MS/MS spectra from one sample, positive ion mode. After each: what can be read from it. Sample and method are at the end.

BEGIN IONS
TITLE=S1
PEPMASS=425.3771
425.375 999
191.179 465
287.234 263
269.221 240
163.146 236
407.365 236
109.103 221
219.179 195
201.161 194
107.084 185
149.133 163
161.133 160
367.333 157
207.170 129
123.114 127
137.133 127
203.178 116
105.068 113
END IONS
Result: Ion formula C30H49O+; adduct and structure open. Eluted at 7.8 min.

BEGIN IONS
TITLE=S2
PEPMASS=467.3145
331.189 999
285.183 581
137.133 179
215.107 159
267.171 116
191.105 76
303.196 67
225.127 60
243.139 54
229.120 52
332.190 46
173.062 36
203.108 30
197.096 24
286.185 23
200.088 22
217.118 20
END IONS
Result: C30H43O4+; most likely C30H42O4 as [M+H]+. No structure assigned. Confidence 0.83. Eluted at 8.0 min.
Peak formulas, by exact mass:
137.133 C10H17+
191.105 C12H15O2+
215.107 C14H15O2+
225.127 C16H17O+
243.139 C16H19O2+
285.183 C19H25O2+
303.196 C19H27O3+
331.189 C20H27O4+

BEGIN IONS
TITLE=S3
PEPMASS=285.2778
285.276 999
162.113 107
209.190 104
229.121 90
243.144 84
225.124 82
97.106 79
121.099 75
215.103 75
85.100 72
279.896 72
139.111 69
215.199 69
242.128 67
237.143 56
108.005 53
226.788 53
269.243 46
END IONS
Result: Ion formula C18H37O2+; adduct and structure open. This scan alone may not settle the call. Eluted at 8.1 min.

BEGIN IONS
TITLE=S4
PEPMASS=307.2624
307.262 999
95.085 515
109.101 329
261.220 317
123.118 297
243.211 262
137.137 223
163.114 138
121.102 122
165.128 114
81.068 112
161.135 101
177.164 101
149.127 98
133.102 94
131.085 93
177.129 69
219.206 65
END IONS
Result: Tentatively the lipid FA 18:3 ethyl ester (C20H34O2, [M+H]+). Confidence 0.57. Eluted at 8.0 min.
Peak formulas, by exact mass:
95.085 C7H11+
109.101 C8H13+
121.102 C9H13+
123.118 C9H15+
131.085 C10H11+
133.102 C10H13+
165.128 C11H17O+
177.164 C13H21+
243.211 C18H27+ (C2H8O2 lost)
261.220 C18H29O+ (C2H6O lost)
307.262 precursor

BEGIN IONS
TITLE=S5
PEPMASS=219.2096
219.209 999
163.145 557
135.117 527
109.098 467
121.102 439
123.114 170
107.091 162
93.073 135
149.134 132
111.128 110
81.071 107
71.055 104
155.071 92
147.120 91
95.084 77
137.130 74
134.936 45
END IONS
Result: Ion formula probably C16H27+. This scan alone may not settle the call. Eluted at 7.8 min.

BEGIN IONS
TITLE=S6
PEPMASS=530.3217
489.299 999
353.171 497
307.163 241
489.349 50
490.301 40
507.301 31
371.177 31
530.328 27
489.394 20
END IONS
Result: Ranked ion formulas (unconfirmed): C25H50NNaO7P+ 0.34; C27H49NO7P+ 0.20. Eluted at 8.1 min.

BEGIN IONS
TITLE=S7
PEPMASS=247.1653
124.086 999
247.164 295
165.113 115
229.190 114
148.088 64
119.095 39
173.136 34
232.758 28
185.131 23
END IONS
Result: Ion formula probably C12H19N6+. Confidence 0.74. Eluted at 7.7 min.
Peak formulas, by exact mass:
124.086 C6H10N3+
148.088 C8H10N3+ (C4H9N3 lost)
165.113 C8H13N4+ (C4H6N2 lost)
247.164 precursor

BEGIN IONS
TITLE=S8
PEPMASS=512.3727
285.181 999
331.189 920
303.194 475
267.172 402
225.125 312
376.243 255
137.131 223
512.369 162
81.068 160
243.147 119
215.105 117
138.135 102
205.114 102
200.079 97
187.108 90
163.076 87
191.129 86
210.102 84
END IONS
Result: Ion formula probably C32H50NO4+. This scan alone may not settle the call. Confidence 0.75. Eluted at 8.2 min.
Peak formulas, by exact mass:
137.131 C10H17+
163.076 C10H11O2+
215.105 C14H15O2+
225.125 C16H17O+
267.172 C19H23O+
303.194 C19H27O3+
331.189 C20H27O4+
512.369 precursor

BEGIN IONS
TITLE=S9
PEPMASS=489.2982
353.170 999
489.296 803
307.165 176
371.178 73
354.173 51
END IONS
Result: C30H42NaO4+; most likely C30H42O4 as [M+Na]+. No structure assigned. Another ion of the same compound would help confirm this. Confidence 0.79. Eluted at 8.1 min.
Peak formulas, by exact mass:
307.165 C19H24NaO2+
353.170 C20H26NaO4+
489.296 precursor

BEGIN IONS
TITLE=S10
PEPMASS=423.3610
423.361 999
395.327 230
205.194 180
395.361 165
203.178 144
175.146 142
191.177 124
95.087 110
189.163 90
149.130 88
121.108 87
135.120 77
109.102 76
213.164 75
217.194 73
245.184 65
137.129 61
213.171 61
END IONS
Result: Ion formula C30H47O+; adduct and structure open. Eluted at 8.1 min.

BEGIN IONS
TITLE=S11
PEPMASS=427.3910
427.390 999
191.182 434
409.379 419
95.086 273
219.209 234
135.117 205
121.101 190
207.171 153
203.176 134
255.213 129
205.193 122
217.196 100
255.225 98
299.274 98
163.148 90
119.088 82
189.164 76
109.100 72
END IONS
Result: Ion formula C30H51O+; adduct and structure open. Confidence 0.99. Eluted at 7.8 min.
Candidates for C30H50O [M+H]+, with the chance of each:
3-Epilupeol, C=C(C)C1CCC2(C)CCC3(C)C(CCC4C5(C)CCC(O)C(C)(C)C5CCC43C)C12 0.09
Butyrospermol, CC(C)=CCCC(C)C1CCC2(C)C3=CCC4C(C)(C)C(O)CCC4(C)C3CCC12C 0.03
CC(C)=CCCC(C)C1=CCC2(C)C1CCC1C3(C)CCC(O)C(C)(C)C3CCC12C 0.03
not listed 0.85
Peak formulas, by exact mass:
95.086 C7H11+
109.100 C8H13+
121.101 C9H13+
135.117 C10H15+
163.148 C12H19+
189.164 C14H21+
217.196 C16H25+
219.209 C16H27+
299.274 C22H35+
409.379 C30H49+ (H2O lost)
427.390 precursor

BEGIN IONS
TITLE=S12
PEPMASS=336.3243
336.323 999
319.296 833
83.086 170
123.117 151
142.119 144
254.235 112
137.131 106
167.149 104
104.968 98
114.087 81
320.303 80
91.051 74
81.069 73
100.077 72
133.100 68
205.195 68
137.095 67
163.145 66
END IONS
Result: Ion formula probably C22H42NO+. This scan alone may not settle the call. Eluted at 7.9 min.

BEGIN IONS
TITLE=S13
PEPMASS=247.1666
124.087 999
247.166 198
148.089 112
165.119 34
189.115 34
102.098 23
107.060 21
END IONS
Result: Ion formula probably C12H19N6+. Confidence 0.74. Eluted at 8.5 min.
Peak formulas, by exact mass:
124.087 C6H10N3+
247.166 precursor

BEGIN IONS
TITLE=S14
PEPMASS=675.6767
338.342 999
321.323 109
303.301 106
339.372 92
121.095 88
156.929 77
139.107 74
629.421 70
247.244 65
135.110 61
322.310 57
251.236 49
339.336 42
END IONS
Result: Probably FA 22:1 amide, C22H43NO, as [2M+H]+. Another ion of the same compound would help confirm this. Confidence 0.86. Eluted at 8.3 min.
Peak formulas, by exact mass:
247.244 C18H31+
251.236 C17H31O+
303.301 C17H39N2O2+
321.323 C21H41N2+
322.310 C21H40NO+
338.342 C22H44NO+
339.336 C21H43N2O+
339.372 C22H47N2+

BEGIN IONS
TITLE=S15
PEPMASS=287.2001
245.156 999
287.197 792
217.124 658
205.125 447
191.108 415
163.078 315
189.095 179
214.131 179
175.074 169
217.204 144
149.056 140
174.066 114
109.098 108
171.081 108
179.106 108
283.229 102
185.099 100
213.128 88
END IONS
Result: Ion formula probably C19H27O2+. This scan alone may not settle the call. Eluted at 8.4 min.

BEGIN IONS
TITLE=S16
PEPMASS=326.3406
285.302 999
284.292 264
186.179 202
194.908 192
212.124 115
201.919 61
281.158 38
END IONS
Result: Ion formula probably C21H44NO+. Confidence 0.52. Eluted at 8.4 min.
Candidates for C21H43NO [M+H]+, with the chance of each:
N-propan-2-yloctadecanamide, CCCCCCCCCCCCCCCCCC(=O)NC(C)C 0.11
N-propyloctadecanamide, CCCCCCCCCCCCCCCCCC(=O)NCCC 0.04
not listed 0.85
Peak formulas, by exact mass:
284.292 C18H38NO+ (C3H6 lost)

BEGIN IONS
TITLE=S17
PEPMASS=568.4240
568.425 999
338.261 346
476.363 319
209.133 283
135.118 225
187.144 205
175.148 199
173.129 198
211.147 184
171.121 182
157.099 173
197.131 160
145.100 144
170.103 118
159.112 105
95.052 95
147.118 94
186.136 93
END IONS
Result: By mass alone: 147.118 C11H15+. Eluted at 8.4 min.

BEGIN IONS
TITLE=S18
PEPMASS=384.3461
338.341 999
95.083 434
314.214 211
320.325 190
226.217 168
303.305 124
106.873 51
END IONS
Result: [M+H]+ of C23H45NO3; a weak lead is 4-hydroxy-1-octadecylpyrrolidine-2-carboxylic acid, CCCCCCCCCCCCCCCCCCN1CC(O)CC1C(=O)O or something close to it. Confidence 0.56. Eluted at 7.7 min.
Candidates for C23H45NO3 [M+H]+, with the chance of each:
4-hydroxy-1-octadecylpyrrolidine-2-carboxylic acid, CCCCCCCCCCCCCCCCCCN1CC(O)CC1C(=O)O 0.16
not listed 0.84
Peak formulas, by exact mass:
226.217 C14H28NO+
303.305 C22H39+ (CH7NO3 lost)
338.341 C22H44NO+ (CH2O2 lost)

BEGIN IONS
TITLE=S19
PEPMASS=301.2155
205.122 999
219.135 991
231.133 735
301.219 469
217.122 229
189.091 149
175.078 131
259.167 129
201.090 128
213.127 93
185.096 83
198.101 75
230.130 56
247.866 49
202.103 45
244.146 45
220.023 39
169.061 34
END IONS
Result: Ion formula probably C20H29O2+. Eluted at 8.8 min.

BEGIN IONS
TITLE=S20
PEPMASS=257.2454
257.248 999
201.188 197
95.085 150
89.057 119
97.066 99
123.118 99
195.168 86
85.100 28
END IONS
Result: Ion formula probably C16H33O2+. Eluted at 7.6 min.

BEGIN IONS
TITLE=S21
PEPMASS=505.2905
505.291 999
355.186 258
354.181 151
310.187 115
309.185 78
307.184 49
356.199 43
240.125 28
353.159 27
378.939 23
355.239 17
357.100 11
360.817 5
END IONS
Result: Ranked ion formulas (unconfirmed): C27H41N2O7+ 0.14. Eluted at 7.6 min.

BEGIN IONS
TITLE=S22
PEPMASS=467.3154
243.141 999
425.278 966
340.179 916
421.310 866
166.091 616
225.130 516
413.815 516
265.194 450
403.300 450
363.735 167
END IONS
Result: Mass differences fit CH2O2 to 421.310, CH2O2 + H2O to 403.300. Eluted at 7.7 min.

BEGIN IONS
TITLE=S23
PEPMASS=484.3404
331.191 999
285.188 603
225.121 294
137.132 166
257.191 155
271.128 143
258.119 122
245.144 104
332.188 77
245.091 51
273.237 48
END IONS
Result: Ion formula probably C30H46NO4+. Another ion of the same compound would help confirm this. Confidence 0.80. Eluted at 8.1 min.
Peak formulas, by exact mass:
137.132 C10H17+
257.191 C18H25O+
331.191 C20H27O4+

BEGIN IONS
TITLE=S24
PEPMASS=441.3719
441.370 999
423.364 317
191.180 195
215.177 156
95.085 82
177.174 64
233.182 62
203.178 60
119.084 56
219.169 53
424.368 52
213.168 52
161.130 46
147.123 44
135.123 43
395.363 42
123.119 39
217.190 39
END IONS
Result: Ion formula C30H49O2+; adduct and structure open. Eluted at 7.9 min.

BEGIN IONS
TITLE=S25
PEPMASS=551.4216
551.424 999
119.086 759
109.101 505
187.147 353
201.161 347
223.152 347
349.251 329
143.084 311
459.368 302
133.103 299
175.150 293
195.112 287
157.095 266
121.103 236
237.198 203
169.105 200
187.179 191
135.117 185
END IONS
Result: Ion formula probably C35H55N2O3+. Confidence 0.84. Eluted at 8.3 min.
Peak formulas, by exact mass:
109.101 C8H13+
119.086 C9H11+
135.117 C10H15+
143.084 C11H11+
187.147 C14H19+
195.112 C10H15N2O2+
201.161 C10H21N2O2+
237.198 C14H25N2O+
551.424 precursor

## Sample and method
Source: Rosmarinus officinalis
Mass spectrometer: Maxis II qTOF
Material: leaf
Method: Maxis II qTOF
Setting: plant zone 2
Data set: Rosmarinus officinalis - Rosemary plant - 3D molecular cartography
Keywords: Rosmary, 3d molecular cartography
